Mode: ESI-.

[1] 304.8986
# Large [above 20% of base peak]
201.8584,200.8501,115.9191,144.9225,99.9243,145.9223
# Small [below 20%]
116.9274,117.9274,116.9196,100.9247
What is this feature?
Likely inorganic or metal-containing ion. The spectrum may be mixed. Retention time: 1.6 min. Energy setting: 21.5.

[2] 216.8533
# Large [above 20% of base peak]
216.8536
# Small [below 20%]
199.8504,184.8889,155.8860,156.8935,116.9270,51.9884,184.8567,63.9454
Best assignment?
Likely inorganic or metal-containing ion. Retention time: 1.6 min. Energy setting: 21.5.

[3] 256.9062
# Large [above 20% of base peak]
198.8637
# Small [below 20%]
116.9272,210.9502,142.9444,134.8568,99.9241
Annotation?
Likely inorganic or metal-containing ion. This scan alone may not settle the call. Retention time: 1.6 min. Energy setting: 21.5.

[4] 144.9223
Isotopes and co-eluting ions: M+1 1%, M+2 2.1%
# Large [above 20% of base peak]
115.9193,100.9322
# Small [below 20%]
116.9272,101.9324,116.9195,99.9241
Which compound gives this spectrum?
Likely inorganic or metal-containing ion. Retention time: 1.6 min. Energy setting: 21.5.

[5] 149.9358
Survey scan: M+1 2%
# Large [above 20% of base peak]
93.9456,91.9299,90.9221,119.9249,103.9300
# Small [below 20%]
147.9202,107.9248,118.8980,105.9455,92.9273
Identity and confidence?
Likely inorganic or metal-containing ion. Retention time: 1.6 min. Energy setting: 21.5.

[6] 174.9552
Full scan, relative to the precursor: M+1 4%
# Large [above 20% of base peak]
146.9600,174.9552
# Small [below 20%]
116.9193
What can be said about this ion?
Likely inorganic or metal-containing ion. Retention time: 1.6 min. Energy setting: 21.5.

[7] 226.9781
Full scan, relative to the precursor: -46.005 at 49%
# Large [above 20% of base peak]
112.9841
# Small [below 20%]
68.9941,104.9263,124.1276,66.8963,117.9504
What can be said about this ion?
Likely inorganic or metal-containing ion. Retention time: 1.6 min. Energy setting: 21.5.

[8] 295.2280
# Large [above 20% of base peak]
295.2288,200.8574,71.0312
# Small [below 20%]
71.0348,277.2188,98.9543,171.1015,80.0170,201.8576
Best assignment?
The ion is C18H31O3-. This scan alone may not settle the call. The spectrum may be mixed. Retention time: 1.6 min. Energy setting: 21.5.

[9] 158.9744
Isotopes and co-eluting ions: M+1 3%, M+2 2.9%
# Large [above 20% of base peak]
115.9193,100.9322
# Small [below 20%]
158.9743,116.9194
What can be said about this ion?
Likely inorganic or metal-containing ion. Retention time: 1.7 min. Energy setting: 21.5.

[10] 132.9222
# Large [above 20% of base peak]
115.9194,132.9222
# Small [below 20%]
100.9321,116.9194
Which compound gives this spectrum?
Likely inorganic or metal-containing ion. This scan alone may not settle the call. Retention time: 1.7 min. Energy setting: 21.5.

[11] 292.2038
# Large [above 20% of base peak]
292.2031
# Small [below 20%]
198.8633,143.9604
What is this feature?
Ion formula probably C15H31O3S-. The selected precursor is its M+1 isotope peak. Retention time: 1.7 min. Energy setting: 21.5.

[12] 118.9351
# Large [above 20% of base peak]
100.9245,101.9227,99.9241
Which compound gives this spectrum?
Likely inorganic or metal-containing ion. This scan alone may not settle the call. The spectrum may be mixed. Retention time: 1.7 min. Energy setting: 21.5.

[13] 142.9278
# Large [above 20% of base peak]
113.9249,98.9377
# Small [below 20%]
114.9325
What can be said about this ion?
Likely inorganic or metal-containing ion. Retention time: 1.7 min. Energy setting: 21.5.

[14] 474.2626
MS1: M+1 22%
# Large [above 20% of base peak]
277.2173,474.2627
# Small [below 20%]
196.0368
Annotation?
A weak lead: LPE 18:3, C23H42NO7P, [M-H]-. Retention time: 1.7 min. Energy setting: 21.5.

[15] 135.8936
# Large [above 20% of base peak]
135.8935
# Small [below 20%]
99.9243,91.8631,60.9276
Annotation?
Likely inorganic or metal-containing ion. This scan alone may not settle the call. Retention time: 1.7 min. Energy setting: 21.5.

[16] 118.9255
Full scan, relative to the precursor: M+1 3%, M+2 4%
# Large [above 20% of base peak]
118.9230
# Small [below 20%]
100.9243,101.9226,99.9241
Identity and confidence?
Likely inorganic or metal-containing ion. Retention time: 1.7 min. Energy setting: 21.5.

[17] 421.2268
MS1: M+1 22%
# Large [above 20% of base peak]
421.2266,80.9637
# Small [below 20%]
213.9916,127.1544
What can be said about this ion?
Ion formula probably C20H37O7S-. Retention time: 1.7 min. Energy setting: 21.5.

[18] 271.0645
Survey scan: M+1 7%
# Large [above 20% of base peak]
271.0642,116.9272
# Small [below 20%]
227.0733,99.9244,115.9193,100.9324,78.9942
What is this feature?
Likely inorganic or metal-containing ion. Retention time: 1.7 min. Energy setting: 21.5.

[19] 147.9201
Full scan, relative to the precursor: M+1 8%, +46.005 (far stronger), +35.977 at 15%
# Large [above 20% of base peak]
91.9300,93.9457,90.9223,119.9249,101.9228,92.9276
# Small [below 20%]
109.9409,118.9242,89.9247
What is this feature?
Likely inorganic or metal-containing ion. Retention time: 1.7 min. Energy setting: 21.5.

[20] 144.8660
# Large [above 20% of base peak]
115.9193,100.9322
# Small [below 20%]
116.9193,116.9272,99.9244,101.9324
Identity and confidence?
Likely inorganic or metal-containing ion. The spectrum may be mixed. Retention time: 1.7 min. Energy setting: 21.5.

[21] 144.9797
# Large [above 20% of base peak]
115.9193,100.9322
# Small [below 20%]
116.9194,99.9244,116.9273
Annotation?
Likely inorganic or metal-containing ion. The spectrum may be mixed. Retention time: 1.7 min. Energy setting: 21.5.

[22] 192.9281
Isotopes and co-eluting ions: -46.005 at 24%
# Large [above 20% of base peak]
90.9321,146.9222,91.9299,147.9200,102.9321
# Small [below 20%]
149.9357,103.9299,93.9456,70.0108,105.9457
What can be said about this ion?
Likely inorganic or metal-containing ion. Retention time: 1.7 min. Energy setting: 21.5.

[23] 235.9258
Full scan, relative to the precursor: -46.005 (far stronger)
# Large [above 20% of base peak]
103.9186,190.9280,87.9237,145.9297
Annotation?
Likely inorganic or metal-containing ion. Retention time: 1.7 min. Energy setting: 21.5.

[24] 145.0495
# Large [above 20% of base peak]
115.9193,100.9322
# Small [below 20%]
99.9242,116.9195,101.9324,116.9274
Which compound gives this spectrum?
Likely inorganic or metal-containing ion. The spectrum may be mixed. Retention time: 1.7 min. Energy setting: 21.5.

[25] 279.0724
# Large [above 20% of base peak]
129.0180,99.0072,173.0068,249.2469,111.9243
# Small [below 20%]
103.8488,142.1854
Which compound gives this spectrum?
Ion formula probably C10H15O9-. This scan alone may not settle the call. Retention time: 1.7 min. Energy setting: 21.5.

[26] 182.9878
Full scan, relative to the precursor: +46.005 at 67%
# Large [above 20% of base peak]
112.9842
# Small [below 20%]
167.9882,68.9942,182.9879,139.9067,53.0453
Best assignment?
Likely inorganic or metal-containing ion. This scan alone may not settle the call. Retention time: 1.7 min. Energy setting: 21.5.

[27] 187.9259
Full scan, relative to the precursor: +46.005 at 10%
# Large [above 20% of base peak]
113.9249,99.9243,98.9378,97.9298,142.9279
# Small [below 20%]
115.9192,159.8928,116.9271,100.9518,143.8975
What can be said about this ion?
Likely inorganic or metal-containing ion. Retention time: 1.7 min. Energy setting: 21.5.

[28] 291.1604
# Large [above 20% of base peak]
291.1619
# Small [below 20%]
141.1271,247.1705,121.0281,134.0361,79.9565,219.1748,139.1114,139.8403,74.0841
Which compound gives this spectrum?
Precursor loses CO2 to 247.1705. Ion formula probably C17H23O4-. This scan alone may not settle the call. The spectrum may be mixed. Retention time: 1.7 min. Energy setting: 21.5.

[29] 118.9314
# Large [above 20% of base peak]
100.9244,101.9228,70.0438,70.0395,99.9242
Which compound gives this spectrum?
Likely inorganic or metal-containing ion. The spectrum may be mixed. Retention time: 1.7 min. Energy setting: 21.5.

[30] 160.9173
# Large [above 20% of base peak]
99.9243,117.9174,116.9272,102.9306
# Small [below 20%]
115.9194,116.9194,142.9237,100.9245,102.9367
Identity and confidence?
Likely inorganic or metal-containing ion. The spectrum may be mixed. Retention time: 1.8 min. Energy setting: 21.5.

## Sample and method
Organism: Solanum lycopersicum
Acquired on: Thermo Q Exactive Plus Orbitrap
Study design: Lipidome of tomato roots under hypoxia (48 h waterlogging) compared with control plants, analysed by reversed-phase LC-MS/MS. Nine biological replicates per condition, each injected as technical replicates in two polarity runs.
This injection: treatment: control (no waterlogging); extract: isopropanol/chloroform/methanol lipid extraction; material: roots; method: C30 reversed phase, negative mode; strain: Moneymaker
Dataset: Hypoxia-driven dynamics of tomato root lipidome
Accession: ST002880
